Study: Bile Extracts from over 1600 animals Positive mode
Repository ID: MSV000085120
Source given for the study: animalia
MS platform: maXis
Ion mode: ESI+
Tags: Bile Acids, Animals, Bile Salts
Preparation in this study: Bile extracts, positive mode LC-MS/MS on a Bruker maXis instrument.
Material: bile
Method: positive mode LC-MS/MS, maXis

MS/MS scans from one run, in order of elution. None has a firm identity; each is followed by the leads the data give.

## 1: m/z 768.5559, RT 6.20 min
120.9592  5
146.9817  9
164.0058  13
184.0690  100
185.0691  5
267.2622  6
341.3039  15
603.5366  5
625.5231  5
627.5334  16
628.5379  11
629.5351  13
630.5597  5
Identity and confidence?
Tentative composition C43H79NO8P+.

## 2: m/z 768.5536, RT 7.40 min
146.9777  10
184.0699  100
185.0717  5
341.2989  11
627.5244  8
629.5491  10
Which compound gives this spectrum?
The ion is C43H79NO8P+.

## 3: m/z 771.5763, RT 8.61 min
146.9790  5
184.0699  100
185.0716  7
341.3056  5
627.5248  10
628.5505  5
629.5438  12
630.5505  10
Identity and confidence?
Tentative composition C43H81NO8P+. What was isolated is the M+1 isotope of that ion.

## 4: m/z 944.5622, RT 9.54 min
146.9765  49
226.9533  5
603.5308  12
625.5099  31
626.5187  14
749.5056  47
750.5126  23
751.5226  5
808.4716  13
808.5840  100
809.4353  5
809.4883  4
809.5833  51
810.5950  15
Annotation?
[M+K]+ of C47H88NO13P; a weak lead is CCCCCC=CCC=CCCCCCCCC(=O)OC(COC(=O)CCCCCCCCCCCCCCCCC)COP(=O)(O)OCCNCC1(O)OCC(O)C(O)C1O or something close to it. This ion alone may not settle the call. (p = 0.50)

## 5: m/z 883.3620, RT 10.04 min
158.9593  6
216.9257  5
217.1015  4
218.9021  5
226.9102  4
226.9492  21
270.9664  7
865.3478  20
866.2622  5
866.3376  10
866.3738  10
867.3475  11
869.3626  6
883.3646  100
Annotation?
Neutral losses: NH3 to 866.3376, H2O to 865.3478.

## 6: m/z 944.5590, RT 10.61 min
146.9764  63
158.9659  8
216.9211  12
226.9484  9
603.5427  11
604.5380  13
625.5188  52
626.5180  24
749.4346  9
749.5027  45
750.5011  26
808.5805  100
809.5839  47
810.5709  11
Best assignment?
Ion C47H88KNO13P+, likely [M+K]+ of C47H88NO13P; structure open. This ion alone may not settle the call. (p = 0.79).
Assigned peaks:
  226.9484 = C6H5KO5P+
  749.4346 = C36H71KO11P+ loss of C11H17NO2

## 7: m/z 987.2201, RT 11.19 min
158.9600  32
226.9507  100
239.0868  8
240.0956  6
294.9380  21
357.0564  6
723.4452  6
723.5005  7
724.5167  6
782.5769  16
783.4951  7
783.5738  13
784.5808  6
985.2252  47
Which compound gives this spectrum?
Reads as siloxane background ion. This scan alone may not settle the call. (p = 0.93)
